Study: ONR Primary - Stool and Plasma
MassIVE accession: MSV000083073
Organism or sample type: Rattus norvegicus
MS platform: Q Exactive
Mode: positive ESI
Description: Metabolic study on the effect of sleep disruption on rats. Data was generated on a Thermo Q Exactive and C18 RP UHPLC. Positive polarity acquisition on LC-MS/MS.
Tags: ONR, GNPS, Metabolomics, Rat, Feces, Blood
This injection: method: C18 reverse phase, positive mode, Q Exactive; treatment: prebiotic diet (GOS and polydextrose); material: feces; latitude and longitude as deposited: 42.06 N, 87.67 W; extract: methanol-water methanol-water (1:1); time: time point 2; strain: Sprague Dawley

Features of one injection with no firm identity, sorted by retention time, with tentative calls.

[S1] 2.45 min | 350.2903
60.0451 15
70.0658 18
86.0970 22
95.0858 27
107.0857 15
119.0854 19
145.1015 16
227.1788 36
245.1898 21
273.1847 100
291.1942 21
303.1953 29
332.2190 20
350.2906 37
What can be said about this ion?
Fragments with one fitting formula: 145.1015 C11H13+, 119.0854 C9H11+, 107.0857 C8H11+, 95.0858 C7H11+, 86.0970 C5H12N+, 70.0658 C4H8N+.

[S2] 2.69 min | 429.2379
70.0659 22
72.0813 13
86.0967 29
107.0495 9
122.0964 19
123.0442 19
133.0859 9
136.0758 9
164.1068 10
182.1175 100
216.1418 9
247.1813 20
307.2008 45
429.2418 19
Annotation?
Candidate ion formulas, none certain: C24H33N2O5+, score 0.59. If right, neutral C24H32N2O5, [M+H]+. If C24H33N2O5+: main product ions: 307.2008 C17H27N2O3+, 247.1813 C15H23N2O+, 182.1175 C10H16NO2+, 164.1068 C10H14NO+, 136.0758 C8H10NO+, 123.0442 C7H7O2+, 122.0964 C8H12N+, 107.0495 C7H7O+, 86.0967 C5H12N+, 72.0813 C4H10N+, 70.0659 C4H8N+.

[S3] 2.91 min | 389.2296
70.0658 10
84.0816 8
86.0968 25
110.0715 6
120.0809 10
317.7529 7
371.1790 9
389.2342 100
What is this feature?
Fragments with one fitting formula: 120.0809 C8H10N+, 110.0715 C5H8N3+, 86.0968 C5H12N+.

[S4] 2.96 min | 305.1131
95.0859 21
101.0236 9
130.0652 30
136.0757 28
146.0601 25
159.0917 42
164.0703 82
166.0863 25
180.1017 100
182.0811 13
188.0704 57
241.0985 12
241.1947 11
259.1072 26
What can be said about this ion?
Tentatively 2-(3-carboxypropanoylamino)-3-indol-3-ylpropanoic acid, O=C(O)CCC(=O)NC(Cc1c[nH]c2ccccc12)C(=O)O (C15H16N2O5, [M+H]+). Confidence 0.53.
Structure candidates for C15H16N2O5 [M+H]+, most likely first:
2-(3-carboxypropanoylamino)-3-indol-3-ylpropanoic acid, O=C(O)CCC(=O)NC(Cc1c[nH]c2ccccc12)C(=O)O: 0.53
NC(Cc1c[nH]c2ccccc12)C(=O)OC(=O)CCC(=O)O: 0.04
something else: 0.43
Peak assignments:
259.1072: C14H15N2O3+ (CH2O2 lost)
188.0704: C11H10NO2+
182.0811: C9H12NO3+
180.1017: C10H14NO2+
166.0863: C9H12NO2+
164.0703: C9H10NO2+
159.0917: C10H11N2+
146.0601: C9H8NO+
136.0757: C8H10NO+
130.0652: C9H8N+
101.0236: C4H5O3+
95.0859: C7H11+

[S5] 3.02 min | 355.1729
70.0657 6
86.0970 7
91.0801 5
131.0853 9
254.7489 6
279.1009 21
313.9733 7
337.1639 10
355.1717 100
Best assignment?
Neutral losses: H2O to 337.1639. Fragments with one fitting formula: 131.0853 C10H11+, 86.0970 C5H12N+, 70.0657 C4H8N+.

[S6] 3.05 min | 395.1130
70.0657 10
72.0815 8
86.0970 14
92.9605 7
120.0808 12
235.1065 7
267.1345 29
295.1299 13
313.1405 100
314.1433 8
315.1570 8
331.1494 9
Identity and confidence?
Fragments with one fitting formula: 120.0808 C8H10N+, 86.0970 C5H12N+, 70.0657 C4H8N+.

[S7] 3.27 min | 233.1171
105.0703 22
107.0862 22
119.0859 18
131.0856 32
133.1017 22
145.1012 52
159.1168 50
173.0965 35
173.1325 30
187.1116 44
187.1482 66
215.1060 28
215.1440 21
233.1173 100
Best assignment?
The ion is C14H17O3+. Confidence 1.00.
Peak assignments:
233.1173: C14H17O3+ (precursor)
215.1060: C14H15O2+ (H2O lost)
187.1116: C13H15O+ (CH2O2 lost)
173.0965: C12H13O+ (C2H4O2 lost)
159.1168: C12H15+ (C2H2O3 lost)
145.1012: C11H13+ (C3H4O3 lost)
133.1017: C10H13+
131.0856: C10H11+
119.0859: C9H11+
107.0862: C8H11+
105.0703: C8H9+

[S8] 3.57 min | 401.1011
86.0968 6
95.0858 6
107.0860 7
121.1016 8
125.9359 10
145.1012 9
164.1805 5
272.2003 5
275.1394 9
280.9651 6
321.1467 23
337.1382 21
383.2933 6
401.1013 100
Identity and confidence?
Fragments with one fitting formula: 145.1012 C11H13+, 121.1016 C9H13+, 107.0860 C8H11+, 95.0858 C7H11+, 86.0968 C5H12N+.

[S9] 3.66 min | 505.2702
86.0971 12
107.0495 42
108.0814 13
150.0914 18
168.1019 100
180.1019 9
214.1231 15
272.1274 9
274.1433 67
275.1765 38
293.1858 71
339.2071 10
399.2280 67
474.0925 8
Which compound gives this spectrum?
Tentative composition C30H37N2O5+. Confidence 0.77.
Peak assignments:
399.2280: C23H31N2O4+
339.2071: C21H27N2O2+
293.1858: C16H25N2O3+
275.1765: C16H23N2O2+
274.1433: C16H20NO3+
272.1274: C16H18NO3+
214.1231: C14H16NO+
180.1019: C10H14NO2+
168.1019: C9H14NO2+
150.0914: C9H12NO+
108.0814: C7H10N+
107.0495: C7H7O+
86.0971: C5H12N+

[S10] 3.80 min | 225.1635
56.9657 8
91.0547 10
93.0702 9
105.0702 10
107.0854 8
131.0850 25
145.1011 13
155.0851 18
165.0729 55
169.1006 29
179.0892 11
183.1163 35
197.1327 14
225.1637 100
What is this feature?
Tentative composition C17H21+. Confidence 0.65.
Peak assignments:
225.1637: C17H21+ (precursor)
197.1327: C15H17+ (C2H4 lost)
183.1163: C14H15+ (C3H6 lost)
169.1006: C13H13+ (C4H8 lost)
155.0851: C12H11+ (C5H10 lost)
145.1011: C11H13+ (C6H8 lost)
131.0850: C10H11+ (C7H10 lost)
107.0854: C8H11+
105.0702: C8H9+
93.0702: C7H9+
91.0547: C7H7+

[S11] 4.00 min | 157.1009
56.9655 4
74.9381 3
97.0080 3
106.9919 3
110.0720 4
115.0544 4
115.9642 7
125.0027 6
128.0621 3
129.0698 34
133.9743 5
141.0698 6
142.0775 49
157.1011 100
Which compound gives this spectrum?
The ion is C12H13+. A better scan would help confirm this. Confidence 0.98.
Peak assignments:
157.1011: C12H13+ (precursor)
142.0775: C11H10+•
141.0698: C11H9+ (CH4 lost)
129.0698: C10H9+ (C2H4 lost)
115.0544: C9H7+ (C3H6 lost)

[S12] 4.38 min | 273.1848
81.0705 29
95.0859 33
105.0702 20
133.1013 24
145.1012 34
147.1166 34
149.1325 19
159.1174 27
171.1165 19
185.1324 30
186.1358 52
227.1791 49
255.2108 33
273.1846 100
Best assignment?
The ion is C18H25O2+. Confidence 1.00.
Peak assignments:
273.1846: C18H25O2+ (precursor)
227.1791: C17H23+ (CH2O2 lost)
185.1324: C14H17+ (C4H8O2 lost)
171.1165: C13H15+
159.1174: C12H15+
149.1325: C11H17+
147.1166: C11H15+
145.1012: C11H13+
133.1013: C10H13+
105.0702: C8H9+
95.0859: C7H11+
81.0705: C6H9+

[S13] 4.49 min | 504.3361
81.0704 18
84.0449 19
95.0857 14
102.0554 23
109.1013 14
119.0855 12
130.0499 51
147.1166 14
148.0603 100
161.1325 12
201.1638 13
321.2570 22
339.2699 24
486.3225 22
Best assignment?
Candidate ion formulas, none certain: C26H50NO6S+, score 0.22. Fragments with one fitting formula: 161.1325 C12H17+, 147.1166 C11H15+, 130.0499 C5H8NO3+, 119.0855 C9H11+, 109.1013 C8H13+, 102.0554 C4H8NO2+, 95.0857 C7H11+, 84.0449 C4H6NO+, 81.0704 C6H9+.

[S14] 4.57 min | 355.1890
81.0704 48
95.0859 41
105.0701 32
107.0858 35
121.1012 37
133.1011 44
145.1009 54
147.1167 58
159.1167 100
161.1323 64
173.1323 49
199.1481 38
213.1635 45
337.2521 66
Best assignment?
Ion C20H28NaO4+, likely [M+Na]+ of C20H28O4; structure open. Confidence 0.78.
Peak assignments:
213.1635: C16H21+
199.1481: C15H19+
173.1323: C13H17+
161.1323: C12H17+
159.1167: C12H15+
147.1167: C11H15+
145.1009: C11H13+
133.1011: C10H13+
121.1012: C9H13+
107.0858: C8H11+
105.0701: C8H9+
95.0859: C7H11+
81.0704: C6H9+

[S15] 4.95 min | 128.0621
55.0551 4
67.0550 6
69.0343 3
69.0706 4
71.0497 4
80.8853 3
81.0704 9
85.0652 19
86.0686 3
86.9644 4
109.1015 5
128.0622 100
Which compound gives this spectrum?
Unknown.
